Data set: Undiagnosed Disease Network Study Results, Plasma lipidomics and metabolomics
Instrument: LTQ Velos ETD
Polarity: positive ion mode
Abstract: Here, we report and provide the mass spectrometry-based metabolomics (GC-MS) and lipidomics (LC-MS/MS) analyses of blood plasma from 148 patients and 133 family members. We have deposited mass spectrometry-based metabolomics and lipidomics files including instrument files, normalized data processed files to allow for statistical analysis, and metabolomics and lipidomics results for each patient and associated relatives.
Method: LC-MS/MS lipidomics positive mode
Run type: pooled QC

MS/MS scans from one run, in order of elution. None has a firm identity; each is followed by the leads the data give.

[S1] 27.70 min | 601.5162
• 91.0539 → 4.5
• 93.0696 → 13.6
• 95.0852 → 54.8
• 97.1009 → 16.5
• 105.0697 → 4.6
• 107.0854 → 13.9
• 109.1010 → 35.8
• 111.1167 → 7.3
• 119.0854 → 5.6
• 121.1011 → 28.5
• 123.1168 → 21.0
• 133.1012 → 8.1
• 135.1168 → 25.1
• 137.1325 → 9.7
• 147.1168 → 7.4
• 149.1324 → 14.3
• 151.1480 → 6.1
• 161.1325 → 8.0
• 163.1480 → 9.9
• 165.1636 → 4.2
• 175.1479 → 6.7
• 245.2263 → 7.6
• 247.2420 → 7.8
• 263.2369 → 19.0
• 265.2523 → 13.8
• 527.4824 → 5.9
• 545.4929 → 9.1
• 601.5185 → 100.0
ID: Best ion formula, uncertain: C39H69O4+.
Peaks: 91.0539: C7H7+; 93.0696: C7H9+; 95.0852: C7H11+; 97.1009: C7H13+; 105.0697: C8H9+; 107.0854: C8H11+; 109.1010: C8H13+; 111.1167: C8H15+; 119.0854: C9H11+; 121.1011: C9H13+; 123.1168: C9H15+; 133.1012: C10H13+; 135.1168: C10H15+; 137.1325: C10H17+; 147.1168: C11H15+; 149.1324: C11H17+; 151.1480: C11H19+; 161.1325: C12H17+; 163.1480: C12H19+; 165.1636: C12H21+; 175.1479: C13H19+; 245.2263: C18H29+; 247.2420: C18H31+; 263.2369: C18H31O+; 265.2523: C18H33O+; 527.4824: C36H63O2+; 545.4929: C36H65O3+; 601.5185: precursor

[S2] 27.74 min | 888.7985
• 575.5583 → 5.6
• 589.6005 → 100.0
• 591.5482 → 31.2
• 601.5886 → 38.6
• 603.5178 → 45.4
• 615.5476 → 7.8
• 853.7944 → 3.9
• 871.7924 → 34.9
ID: Composition C56H106NO6+; not identified further. This scan alone may not settle the call.

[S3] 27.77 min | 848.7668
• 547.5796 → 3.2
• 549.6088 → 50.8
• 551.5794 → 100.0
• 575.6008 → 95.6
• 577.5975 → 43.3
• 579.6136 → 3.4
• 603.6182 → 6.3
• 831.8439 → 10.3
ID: Composition C53H102NO6+; not identified further. This scan alone may not settle the call.
